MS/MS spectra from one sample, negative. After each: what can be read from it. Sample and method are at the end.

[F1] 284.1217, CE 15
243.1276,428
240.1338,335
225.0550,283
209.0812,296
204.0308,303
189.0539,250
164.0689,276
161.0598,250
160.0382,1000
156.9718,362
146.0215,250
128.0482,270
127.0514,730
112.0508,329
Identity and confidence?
Mass differences fit CO2 to 240.1338. No formula scored well. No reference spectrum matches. Eluted at 2.1 min.

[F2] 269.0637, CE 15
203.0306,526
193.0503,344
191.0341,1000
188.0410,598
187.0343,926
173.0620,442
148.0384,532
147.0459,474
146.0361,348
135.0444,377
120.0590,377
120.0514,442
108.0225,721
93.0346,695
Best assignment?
No formula scored well. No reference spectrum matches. Eluted at 2.3 min.

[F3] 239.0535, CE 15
239.0541,148 precursor
177.0550,259 C10H9O3- loss of CH2O3
163.0389,182 C9H7O3- (piece *C(O)(Cc1ccccc1)C(=O)O)
162.0550,286
150.0632,130
149.0599,1000 C9H9O2- loss of C2H2O4
133.0650,123 C9H9O- loss of C2H2O5
131.0494,246 C9H7O- loss of C2H4O5
118.0371,45
117.0343,441 C8H5O- loss of C3H6O5
115.0548,319 C9H7- loss of C2H4O6
103.0550,161 C8H7- loss of C3H4O6
92.0582,66
91.0552,604 C7H7- (piece *Cc1ccccc1)
Identity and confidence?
[M-H]- of C11H12O6, probably hydroxybenzyltartaric acid, O=C(O)C(O)C(O)(Cc1ccccc1)C(=O)O. Eluted at 2.4 min.
Structure candidates for C11H12O6 [M-H]-, most likely first: hydroxybenzyltartaric acid, O=C(O)C(O)C(O)(Cc1ccccc1)C(=O)O: 71% | none of these: 29%

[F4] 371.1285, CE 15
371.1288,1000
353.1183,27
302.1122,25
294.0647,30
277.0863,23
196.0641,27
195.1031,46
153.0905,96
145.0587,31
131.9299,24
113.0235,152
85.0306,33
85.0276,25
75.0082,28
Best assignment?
Mass differences fit H2O to 353.1183. No formula scored well. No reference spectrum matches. Eluted at 2.5 min.

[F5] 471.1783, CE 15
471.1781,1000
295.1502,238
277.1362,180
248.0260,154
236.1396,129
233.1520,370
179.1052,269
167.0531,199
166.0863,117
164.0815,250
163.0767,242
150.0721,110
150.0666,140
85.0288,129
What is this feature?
No formula scored well. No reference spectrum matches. Eluted at 2.6 min.

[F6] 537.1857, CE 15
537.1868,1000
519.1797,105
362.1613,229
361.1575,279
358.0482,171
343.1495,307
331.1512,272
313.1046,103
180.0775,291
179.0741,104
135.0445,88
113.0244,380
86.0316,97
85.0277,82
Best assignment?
Mass differences fit C6H8O6 to 361.1575. No formula scored well. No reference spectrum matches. Eluted at 2.6 min.

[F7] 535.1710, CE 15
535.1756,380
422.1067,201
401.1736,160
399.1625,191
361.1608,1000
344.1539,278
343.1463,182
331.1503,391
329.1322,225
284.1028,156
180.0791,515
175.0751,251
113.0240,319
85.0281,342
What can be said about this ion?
No formula scored well. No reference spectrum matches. Eluted at 2.7 min.

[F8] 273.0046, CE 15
194.0518,105
193.0492,1000 C10H9O4- loss of SO3
175.0385,26
149.0231,47
123.0437,25
122.0369,20
121.0293,90 C7H5O2- loss of C3H4O5S
Identity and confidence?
Tentative composition C10H9O7S-. A better scan would help confirm this. Eluted at 3.0 min.
Structure candidates for C10H10O7S [M-H]-, most likely first: ferulic acid 4-sulfate, COc1cc(C=CC(=O)O)ccc1OS(=O)(=O)O: 9% | Isoferulic acid 3-sulfate, COc1ccc(C=CC(=O)O)cc1OS(=O)(=O)O: 4% | none of these: 87%

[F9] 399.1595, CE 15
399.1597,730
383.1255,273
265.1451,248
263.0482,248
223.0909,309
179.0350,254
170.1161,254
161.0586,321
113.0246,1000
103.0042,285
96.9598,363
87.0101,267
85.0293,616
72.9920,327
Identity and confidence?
Formula candidates: C18H27N2O6S- (score 0.09, explains 82%). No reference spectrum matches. Eluted at 3.1 min.

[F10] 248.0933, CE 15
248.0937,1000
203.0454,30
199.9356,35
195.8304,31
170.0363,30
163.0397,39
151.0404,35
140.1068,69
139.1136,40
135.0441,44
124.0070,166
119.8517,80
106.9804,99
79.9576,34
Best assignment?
No formula scored well. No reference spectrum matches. Eluted at 3.6 min.

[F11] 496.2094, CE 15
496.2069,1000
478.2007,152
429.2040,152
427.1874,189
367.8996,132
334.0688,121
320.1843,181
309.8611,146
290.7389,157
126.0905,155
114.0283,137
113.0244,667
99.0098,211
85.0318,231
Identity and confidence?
Mass differences fit H2O to 478.2007. No formula scored well. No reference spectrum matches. Eluted at 3.7 min.

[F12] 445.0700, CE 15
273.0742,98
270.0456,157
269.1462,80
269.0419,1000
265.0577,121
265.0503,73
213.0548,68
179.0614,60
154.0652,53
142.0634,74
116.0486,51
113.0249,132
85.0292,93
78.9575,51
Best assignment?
Formula candidates: C20H17N2O8S- (score 0.10, explains 88%). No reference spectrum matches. Eluted at 3.7 min.

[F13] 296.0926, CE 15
169.0478,60
168.0555,112
167.0526,1000 C9H11OS- loss of C5H7NO3
165.0367,32
147.0279,28
123.0240,29
122.0189,97
Annotation?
Likely formula C14H19NO4S ([M-H]-, ion C14H18NO4S-). Likely class: Carboxylic acids and derivatives. Eluted at 3.8 min.

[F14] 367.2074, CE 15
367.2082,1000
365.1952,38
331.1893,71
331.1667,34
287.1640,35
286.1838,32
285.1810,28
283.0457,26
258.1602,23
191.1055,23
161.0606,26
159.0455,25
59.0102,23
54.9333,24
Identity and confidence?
Formula candidates: C15H31N2O8- (score 0.30, explains 58%). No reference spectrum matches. Eluted at 4.0 min.

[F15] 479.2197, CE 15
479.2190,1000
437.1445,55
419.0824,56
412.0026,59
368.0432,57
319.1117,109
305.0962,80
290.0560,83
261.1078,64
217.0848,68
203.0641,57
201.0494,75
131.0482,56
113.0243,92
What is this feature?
No formula scored well. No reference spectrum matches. Eluted at 4.1 min.

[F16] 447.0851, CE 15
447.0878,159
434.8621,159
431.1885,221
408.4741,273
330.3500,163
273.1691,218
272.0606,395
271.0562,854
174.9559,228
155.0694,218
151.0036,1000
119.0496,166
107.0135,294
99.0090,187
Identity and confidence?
Mass differences fit C6H8O6 to 271.0562. No formula scored well. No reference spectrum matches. Eluted at 4.2 min.

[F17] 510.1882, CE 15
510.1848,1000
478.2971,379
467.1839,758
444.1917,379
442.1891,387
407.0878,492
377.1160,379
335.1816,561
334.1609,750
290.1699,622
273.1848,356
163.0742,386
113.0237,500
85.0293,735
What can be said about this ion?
Mass differences fit HNCO to 467.1839. No formula scored well. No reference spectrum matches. Eluted at 4.2 min.

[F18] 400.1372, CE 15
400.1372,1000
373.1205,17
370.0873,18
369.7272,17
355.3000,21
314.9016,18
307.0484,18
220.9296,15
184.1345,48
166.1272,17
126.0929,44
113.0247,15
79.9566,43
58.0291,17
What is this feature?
Formula candidates: C17H26N3O4S2- (score 0.15, explains 46%). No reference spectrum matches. Eluted at 4.2 min.

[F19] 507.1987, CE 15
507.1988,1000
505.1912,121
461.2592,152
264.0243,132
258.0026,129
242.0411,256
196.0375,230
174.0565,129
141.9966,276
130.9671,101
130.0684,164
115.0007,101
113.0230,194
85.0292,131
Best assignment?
No formula scored well. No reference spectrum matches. Eluted at 4.5 min.

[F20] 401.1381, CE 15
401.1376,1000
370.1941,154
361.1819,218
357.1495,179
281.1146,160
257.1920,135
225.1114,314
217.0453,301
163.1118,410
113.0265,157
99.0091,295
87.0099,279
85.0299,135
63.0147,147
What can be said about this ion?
Mass differences fit CO2 to 357.1495. Formula candidates: C17H25N2O7S- (score 0.12, explains 73%). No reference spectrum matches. Eluted at 4.7 min.

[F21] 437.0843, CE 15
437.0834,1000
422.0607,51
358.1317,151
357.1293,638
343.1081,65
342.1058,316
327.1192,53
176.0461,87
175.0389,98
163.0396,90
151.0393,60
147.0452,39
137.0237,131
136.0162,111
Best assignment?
Mass differences fit SO3 to 357.1293. Formula candidates: C19H21N2O6S2- (score 0.25, explains 94%). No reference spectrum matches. Eluted at 5.0 min.

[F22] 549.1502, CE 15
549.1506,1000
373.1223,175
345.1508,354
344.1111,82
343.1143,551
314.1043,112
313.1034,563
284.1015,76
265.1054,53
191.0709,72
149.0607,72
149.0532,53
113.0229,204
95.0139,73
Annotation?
No formula scored well. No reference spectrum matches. Eluted at 5.2 min.

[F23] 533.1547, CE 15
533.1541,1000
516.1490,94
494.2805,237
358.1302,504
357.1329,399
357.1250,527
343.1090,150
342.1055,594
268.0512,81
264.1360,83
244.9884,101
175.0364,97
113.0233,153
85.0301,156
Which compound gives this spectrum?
Mass differences fit C6H8O6 to 357.1250. No formula scored well. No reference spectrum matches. Eluted at 5.2 min.

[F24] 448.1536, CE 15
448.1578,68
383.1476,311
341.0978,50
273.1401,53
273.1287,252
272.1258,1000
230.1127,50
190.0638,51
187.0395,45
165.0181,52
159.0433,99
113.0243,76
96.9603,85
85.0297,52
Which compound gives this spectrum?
Formula candidates: C21H26N3O6S- (score 0.22, explains 100%). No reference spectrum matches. Eluted at 6.1 min.

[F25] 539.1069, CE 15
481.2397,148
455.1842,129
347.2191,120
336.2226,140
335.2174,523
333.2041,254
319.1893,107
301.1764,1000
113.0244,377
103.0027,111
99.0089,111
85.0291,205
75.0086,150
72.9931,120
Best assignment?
No formula scored well. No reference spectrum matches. Eluted at 6.4 min.

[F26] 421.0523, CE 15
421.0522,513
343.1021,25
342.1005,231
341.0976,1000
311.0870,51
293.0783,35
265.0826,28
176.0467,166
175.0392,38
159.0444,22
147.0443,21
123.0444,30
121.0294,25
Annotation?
Formula candidates: C9H19N4O11P2- (score 0.60, explains 91%); C18H17N2O6S2- (score 0.15, explains 91%). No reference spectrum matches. Eluted at 6.7 min.

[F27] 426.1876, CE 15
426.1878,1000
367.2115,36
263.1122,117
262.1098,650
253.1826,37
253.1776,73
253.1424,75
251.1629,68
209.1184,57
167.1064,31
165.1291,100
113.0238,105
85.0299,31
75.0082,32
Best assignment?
Formula candidates: C19H28N3O8- (score 0.27, explains 89%). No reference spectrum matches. Eluted at 6.8 min.

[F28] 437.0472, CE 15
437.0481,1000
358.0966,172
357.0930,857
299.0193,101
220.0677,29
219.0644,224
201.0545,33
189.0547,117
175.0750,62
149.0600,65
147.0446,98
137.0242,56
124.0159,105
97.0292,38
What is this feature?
Mass differences fit SO3 to 357.0930. Formula candidates: C18H17N2O7S2- (score 0.10, explains 90%). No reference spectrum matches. Eluted at 6.9 min.

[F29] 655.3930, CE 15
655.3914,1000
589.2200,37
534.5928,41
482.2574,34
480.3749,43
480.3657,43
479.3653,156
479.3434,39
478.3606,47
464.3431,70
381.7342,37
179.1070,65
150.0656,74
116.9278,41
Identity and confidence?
Mass differences fit C6H8O6 to 479.3653. No formula scored well. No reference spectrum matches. Eluted at 7.2 min.

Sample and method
Acquired on: Waters SYNAPT G2-S
